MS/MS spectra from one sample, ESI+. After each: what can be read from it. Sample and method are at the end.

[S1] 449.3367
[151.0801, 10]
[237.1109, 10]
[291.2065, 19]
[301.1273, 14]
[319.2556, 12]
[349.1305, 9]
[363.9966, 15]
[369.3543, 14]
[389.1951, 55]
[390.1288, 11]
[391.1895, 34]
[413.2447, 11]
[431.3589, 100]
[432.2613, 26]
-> Tentative composition C26H45N2O4+. A better scan would help confirm this. Some main peaks are unassigned, so the spectrum may be mixed. Retention time: 2021 s.

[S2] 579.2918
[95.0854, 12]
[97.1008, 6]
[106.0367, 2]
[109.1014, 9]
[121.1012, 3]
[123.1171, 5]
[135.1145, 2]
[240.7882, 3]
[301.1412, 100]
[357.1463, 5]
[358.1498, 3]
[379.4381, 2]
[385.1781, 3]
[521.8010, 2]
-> Tentative composition C32H44NaO8+. Retention time: 2021 s.
Assigned peaks: 95.0854 C7H11+; 97.1008 C7H13+; 109.1014 C8H13+; 123.1171 C9H15+; 301.1412 C16H22NaO4+; 357.1463 C22H22NaO3+

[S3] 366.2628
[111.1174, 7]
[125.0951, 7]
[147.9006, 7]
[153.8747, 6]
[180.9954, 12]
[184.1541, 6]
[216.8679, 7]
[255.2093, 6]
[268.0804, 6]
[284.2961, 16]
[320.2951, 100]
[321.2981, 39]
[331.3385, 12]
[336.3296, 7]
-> Tentative composition C21H36NO4+. A better scan would help confirm this. Retention time: 2023 s.

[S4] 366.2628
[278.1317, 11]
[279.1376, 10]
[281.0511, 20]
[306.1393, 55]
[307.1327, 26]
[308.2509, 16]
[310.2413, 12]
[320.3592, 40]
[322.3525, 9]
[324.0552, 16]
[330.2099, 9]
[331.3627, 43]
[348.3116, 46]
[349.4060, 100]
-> Tentative composition C21H36NO4+. A better scan would help confirm this. Some main peaks are unassigned, so the spectrum may be mixed. Retention time: 2024 s.

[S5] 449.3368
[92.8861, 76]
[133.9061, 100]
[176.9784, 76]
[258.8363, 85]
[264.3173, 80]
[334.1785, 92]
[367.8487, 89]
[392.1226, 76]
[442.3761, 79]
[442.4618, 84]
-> Tentative composition C26H45N2O4+. A better scan would help confirm this. Retention time: 2032 s.

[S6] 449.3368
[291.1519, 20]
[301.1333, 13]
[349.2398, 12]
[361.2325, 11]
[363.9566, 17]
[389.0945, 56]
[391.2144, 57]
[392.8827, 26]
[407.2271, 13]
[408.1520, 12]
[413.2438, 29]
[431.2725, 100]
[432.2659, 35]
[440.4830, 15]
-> Tentative composition C26H45N2O4+. A better scan would help confirm this. Some main peaks are unassigned, so the spectrum may be mixed. Retention time: 2032 s.

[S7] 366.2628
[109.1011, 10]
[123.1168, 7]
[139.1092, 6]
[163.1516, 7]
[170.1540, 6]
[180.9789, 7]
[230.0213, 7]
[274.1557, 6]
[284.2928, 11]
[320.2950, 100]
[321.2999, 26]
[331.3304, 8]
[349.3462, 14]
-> Tentative composition C21H36NO4+. A better scan would help confirm this. Retention time: 2034 s.

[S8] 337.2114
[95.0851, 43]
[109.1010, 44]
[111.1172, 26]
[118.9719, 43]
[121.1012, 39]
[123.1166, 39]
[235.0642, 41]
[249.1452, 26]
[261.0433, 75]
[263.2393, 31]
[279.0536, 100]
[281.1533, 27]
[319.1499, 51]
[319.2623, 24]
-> Fragments with one fitting formula: 123.1166 C9H15+, 121.1012 C9H13+, 111.1172 C8H15+, 109.1010 C8H13+, 95.0851 C7H11+. Retention time: 2036 s.

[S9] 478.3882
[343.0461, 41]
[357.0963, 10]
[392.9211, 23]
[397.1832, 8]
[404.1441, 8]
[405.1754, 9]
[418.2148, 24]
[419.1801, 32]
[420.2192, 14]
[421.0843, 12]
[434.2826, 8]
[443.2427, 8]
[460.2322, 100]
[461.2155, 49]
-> Tentative composition C29H52NO4+. Some main peaks are unassigned, so the spectrum may be mixed. Retention time: 2040 s.

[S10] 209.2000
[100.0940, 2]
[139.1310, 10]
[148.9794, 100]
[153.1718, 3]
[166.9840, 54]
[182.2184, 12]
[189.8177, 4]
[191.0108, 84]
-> Reads as siloxane background ion. A better scan would help confirm this. Retention time: 2041 s.

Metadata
Organism: Homo sapiens
Instrument: LTQ Velos ETD
Preparation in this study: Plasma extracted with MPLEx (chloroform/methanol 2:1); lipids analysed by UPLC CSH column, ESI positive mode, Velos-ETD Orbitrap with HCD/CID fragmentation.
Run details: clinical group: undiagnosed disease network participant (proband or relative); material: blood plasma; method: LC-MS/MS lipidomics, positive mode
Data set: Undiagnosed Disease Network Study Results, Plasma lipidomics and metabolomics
